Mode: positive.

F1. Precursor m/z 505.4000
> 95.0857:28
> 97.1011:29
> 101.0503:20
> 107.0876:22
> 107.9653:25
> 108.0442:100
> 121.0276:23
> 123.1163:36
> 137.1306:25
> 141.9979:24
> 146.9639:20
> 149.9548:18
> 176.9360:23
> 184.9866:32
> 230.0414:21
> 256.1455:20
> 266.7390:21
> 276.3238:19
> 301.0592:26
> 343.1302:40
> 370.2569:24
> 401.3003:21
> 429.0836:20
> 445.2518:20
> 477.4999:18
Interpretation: Small ions: 123.1163 C9H15+, 97.1011 C7H13+, 95.0857 C7H11+. Eluted at 81.7 min.

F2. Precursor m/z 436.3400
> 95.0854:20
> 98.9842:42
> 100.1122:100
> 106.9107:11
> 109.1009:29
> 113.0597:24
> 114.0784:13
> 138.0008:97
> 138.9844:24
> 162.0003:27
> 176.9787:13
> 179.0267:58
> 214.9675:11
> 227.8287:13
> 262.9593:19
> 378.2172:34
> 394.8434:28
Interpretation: Small ions: 109.1009 C8H13+, 100.1122 C6H14N+, 95.0854 C7H11+. Eluted at 81.8 min.

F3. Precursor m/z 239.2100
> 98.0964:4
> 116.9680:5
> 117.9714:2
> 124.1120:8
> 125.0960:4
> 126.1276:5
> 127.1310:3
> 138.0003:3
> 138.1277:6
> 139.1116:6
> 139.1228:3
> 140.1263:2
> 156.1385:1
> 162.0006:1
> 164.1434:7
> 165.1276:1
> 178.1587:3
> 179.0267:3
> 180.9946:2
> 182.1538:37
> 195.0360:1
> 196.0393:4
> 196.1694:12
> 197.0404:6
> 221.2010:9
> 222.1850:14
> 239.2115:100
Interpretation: Likely formula C14H26N2O ([M+H]+, ion C14H27N2O+). Eluted at 81.9 min.
Peaks: 239.2115: precursor; 222.1850: C14H24NO+; 221.2010: C14H25N2+; 196.1694: C12H22NO+; 182.1538: C11H20NO+; 178.1587: C12H20N+; 164.1434: C11H18N+; 139.1228: C8H15N2+; 139.1116: C9H15O+; 138.1277: C9H16N+; 126.1276: C8H16N+; 125.0960: C8H13O+; 124.1120: C8H14N+; 98.0964: C6H12N+

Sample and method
Sample origin: Homo sapiens
MS platform: LTQ Orbitrap Velos
Time: 0 h
Method: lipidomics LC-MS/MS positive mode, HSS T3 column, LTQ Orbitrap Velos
Treatment: mock infection
Material: primary human airway epithelial cells
Study: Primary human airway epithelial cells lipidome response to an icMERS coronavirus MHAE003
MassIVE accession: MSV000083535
